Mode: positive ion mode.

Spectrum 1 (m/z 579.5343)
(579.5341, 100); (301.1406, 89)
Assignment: Tentative composition C37H71O4+. Another ion of the same compound would help confirm this. It comes off at 503 s.

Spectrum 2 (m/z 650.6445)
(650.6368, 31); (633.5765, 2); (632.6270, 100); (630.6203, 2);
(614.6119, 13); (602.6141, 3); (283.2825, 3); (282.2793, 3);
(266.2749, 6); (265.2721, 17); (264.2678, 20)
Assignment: Ion formula C42H84NO3+; adduct and structure open. A better scan would help confirm this. It comes off at 503 s.

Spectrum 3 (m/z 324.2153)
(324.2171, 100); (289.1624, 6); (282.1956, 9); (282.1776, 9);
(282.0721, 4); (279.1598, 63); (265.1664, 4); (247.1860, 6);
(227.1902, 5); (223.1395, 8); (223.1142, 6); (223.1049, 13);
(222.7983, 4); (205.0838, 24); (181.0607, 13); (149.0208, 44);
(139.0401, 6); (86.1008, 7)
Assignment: Tentative composition C18H30NO4+. A better scan would help confirm this. It comes off at 504 s.

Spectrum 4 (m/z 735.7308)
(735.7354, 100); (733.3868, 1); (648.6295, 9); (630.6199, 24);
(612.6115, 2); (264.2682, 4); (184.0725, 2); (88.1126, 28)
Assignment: Fragments with one fitting formula: 88.1126 C5H14N+. Tentative formulas, best first: C47H95N2O3+ (score 0.08, explains 60%). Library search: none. It comes off at 505 s.

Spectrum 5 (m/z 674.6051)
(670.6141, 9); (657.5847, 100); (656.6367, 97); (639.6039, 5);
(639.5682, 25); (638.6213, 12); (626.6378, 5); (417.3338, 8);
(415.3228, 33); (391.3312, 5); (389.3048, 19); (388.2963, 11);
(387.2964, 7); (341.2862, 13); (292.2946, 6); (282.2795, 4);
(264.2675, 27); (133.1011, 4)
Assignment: Ion formula C43H80NO4+; adduct and structure open. It comes off at 508 s.

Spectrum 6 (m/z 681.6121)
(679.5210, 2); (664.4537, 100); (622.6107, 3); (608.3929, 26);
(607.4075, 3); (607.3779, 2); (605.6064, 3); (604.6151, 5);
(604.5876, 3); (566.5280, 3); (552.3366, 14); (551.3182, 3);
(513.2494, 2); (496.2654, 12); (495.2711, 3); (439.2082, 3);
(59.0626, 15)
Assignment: Ion formula C41H81N2O5+; adduct and structure open. Another ion of the same compound would help confirm this. It comes off at 508 s.

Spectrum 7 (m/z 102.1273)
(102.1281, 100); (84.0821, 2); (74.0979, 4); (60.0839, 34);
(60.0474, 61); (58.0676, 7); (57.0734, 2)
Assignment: Tentative composition C6H16N+. It comes off at 517 s.

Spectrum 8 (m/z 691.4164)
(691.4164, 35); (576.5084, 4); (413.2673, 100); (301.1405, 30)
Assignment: Tentative composition C40H60NaO8+. It comes off at 519 s.
Peak assignments: m/z 301.1405 C16H22NaO4+; m/z 691.4164 precursor

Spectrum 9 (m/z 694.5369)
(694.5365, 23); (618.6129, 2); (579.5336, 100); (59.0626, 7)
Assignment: Tentative composition C37H77NO8P+. A better scan would help confirm this. It comes off at 519 s.

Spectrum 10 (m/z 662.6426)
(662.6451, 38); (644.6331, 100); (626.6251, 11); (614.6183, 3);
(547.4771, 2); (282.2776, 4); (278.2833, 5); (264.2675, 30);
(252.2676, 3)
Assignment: A weak lead: Cer 43:2;O2, C43H83NO3, [M+H]+. It comes off at 521 s.
Peak assignments: m/z 264.2675 C18H34N+; m/z 278.2833 C19H36N+; m/z 626.6251 C43H80NO+ (2 H2O lost); m/z 644.6331 C43H82NO2+ (H2O lost); m/z 662.6451 precursor

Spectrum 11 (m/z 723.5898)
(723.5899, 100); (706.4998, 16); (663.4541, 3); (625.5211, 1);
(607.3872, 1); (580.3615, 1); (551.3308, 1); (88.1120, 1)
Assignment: Ion formula C45H80NaO5+; adduct and structure open. Another ion of the same compound would help confirm this. It comes off at 523 s.

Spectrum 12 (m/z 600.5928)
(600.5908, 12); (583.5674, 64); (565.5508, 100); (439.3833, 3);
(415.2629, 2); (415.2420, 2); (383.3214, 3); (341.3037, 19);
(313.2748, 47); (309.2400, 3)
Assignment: Ion formula C37H78NO4+; adduct and structure open. Another ion of the same compound would help confirm this. It comes off at 530 s.

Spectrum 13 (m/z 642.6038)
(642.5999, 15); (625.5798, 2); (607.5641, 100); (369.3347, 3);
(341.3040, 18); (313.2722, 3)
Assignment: Tentative composition C39H80NO5+. It comes off at 530 s.
Peak assignments: m/z 341.3040 C21H41O3+; m/z 607.5641 C39H75O4+ (H2O + NH3 lost); m/z 642.5999 precursor

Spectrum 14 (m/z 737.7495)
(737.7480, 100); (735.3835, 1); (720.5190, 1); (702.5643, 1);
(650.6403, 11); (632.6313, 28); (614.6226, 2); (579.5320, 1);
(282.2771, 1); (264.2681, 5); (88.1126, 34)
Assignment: Fragments with one fitting formula: 88.1126 C5H14N+. Tentative formulas, best first: C47H97N2O3+ (score 0.40, explains 53%). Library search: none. It comes off at 531 s.

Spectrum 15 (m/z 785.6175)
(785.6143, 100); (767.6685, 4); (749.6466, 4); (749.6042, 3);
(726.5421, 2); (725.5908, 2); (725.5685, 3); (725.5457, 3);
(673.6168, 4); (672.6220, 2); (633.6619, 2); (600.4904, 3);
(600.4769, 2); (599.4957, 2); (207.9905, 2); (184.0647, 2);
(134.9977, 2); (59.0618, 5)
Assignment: Tentative composition C44H86N2O7P+. It comes off at 532 s.

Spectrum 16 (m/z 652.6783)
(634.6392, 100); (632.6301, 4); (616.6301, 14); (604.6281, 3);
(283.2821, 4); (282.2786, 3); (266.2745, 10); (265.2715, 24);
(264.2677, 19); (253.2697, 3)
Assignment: Likely inorganic or metal-containing ion. A better scan would help confirm this. It comes off at 533 s.

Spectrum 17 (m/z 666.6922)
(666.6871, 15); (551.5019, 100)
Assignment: Likely inorganic or metal-containing ion. It comes off at 535 s.

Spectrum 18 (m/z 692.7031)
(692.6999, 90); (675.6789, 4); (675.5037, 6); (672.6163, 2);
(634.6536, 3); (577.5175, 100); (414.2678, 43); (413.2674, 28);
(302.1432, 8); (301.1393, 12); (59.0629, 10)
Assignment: Tentative composition C44H90N3O2+. Another ion of the same compound would help confirm this. Some main peaks are unassigned, so the spectrum may be mixed. It comes off at 536 s.

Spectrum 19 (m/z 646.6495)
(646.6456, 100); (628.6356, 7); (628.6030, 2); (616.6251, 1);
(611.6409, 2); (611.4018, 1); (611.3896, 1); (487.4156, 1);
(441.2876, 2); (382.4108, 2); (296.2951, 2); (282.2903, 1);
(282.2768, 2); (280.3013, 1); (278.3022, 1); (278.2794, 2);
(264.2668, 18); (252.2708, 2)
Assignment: Ion formula C43H84NO2+; adduct and structure open. A better scan would help confirm this. It comes off at 548 s.
Peak assignments: m/z 264.2668 C18H34N+; m/z 296.2951 C19H38NO+; m/z 628.6356 C43H82NO+ (H2O lost); m/z 646.6456 precursor

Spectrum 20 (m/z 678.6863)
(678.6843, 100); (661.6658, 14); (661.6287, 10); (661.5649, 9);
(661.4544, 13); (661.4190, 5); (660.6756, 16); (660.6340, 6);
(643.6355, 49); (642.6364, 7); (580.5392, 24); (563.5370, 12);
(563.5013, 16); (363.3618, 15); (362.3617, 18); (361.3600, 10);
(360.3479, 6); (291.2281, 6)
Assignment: Likely inorganic or metal-containing ion. A better scan would help confirm this. It comes off at 548 s.

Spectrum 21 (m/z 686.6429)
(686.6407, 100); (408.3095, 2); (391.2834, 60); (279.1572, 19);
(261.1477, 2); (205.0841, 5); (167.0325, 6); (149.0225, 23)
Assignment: Ion formula C43H85NNaO3+; adduct and structure open. Another ion of the same compound would help confirm this. It comes off at 549 s.

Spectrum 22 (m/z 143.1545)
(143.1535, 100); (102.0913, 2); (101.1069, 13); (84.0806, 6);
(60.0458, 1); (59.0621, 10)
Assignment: C8H19N2+; most likely C8H18N2 as [M+H]+. No structure assigned. Likely class: Organonitrogen compounds. It comes off at 550 s.
Ranked candidates for C8H18N2 [M+H]+: 0.06 N,N'-di(propan-2-yl)ethene-1,2-diamine, CC(C)NC=CNC(C)C; 0.06 N,N'-di(propan-2-yl)ethanimidamide, CC(=NC(C)C)NC(C)C; 0.88 something else
Peak assignments: m/z 84.0806 C5H10N+ (C3H9N lost); m/z 101.1069 C5H13N2+ (C3H6 lost); m/z 143.1535 precursor

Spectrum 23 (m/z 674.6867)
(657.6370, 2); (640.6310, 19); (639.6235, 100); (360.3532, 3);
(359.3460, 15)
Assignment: Likely inorganic or metal-containing ion. It comes off at 555 s.

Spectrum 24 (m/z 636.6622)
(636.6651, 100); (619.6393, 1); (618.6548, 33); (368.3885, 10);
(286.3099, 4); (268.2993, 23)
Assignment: [M+H]+ of C42H85NO2; a weak lead is N-[(2S,3R)-3-hydroxyoctadecan-2-yl]tetracosanamide, CCCCCCCCCCCCCCCCCCCCCCCC(=O)NC(C)C(O)CCCCCCCCCCCCCCC or something close to it. It comes off at 558 s.
Ranked candidates for C42H85NO2 [M+H]+: 0.53 N-[(2S,3R)-3-hydroxyoctadecan-2-yl]tetracosanamide, CCCCCCCCCCCCCCCCCCCCCCCC(=O)NC(C)C(O)CCCCCCCCCCCCCCC; 0.05 N-(1-hydroxyoctadecan-2-yl)tetracosanamide, CCCCCCCCCCCCCCCCCCCCCCCC(=O)NC(CO)CCCCCCCCCCCCCCCC; 0.42 something else
Peak assignments: m/z 268.2993 C18H38N+; m/z 286.3099 C18H40NO+; m/z 368.3885 C24H50NO+; m/z 618.6548 C42H84NO+ (H2O lost); m/z 636.6651 precursor

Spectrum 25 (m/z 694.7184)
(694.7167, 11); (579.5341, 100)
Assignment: Likely inorganic or metal-containing ion. It comes off at 561 s.

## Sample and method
Species: Mus musculus
Treatment: BSA (control)
Material: macrophages
Genotype: wild type
Method: QTOF positive mode
Dataset: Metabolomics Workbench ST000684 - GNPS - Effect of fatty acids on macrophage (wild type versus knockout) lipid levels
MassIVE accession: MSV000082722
